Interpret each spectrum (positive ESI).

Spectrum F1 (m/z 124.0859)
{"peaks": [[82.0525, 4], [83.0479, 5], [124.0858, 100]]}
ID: Ion C6H10N3+, likely [M+H]+ of C6H9N3; structure open. This scan alone may not settle the call. Estimated probability 0.88. RT 9.2 min.
Possible structures for C6H9N3 [M+H]+ (probability): 3,3'-Iminobispropanenitrile, N#CCCNCCC#N, p=0.31; 2,5-dimethylpyrimidin-4-amine, Cc1ncc(C)c(N)n1, p=0.06; 1-(4-methylimidazol-1-yl)ethanimine, CC(=N)n1cnc(C)c1, p=0.05; none of these, p=0.58

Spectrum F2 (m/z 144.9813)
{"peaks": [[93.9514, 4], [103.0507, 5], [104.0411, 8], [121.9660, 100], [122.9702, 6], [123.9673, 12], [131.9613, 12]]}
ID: Best ion formula, uncertain: C2H7ClO3P+. This scan alone may not settle the call. Much of the strong signal is not assigned to this ion. RT 9.3 min.

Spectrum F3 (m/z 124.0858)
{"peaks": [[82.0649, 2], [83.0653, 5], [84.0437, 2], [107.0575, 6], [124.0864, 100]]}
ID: Best ion formula, uncertain: C6H10N3+. This scan alone may not settle the call. RT 9.2 min.

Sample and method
Instrument: maXis
Method: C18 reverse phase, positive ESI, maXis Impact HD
Run type: blank
Study: HMP cultures full set
MassIVE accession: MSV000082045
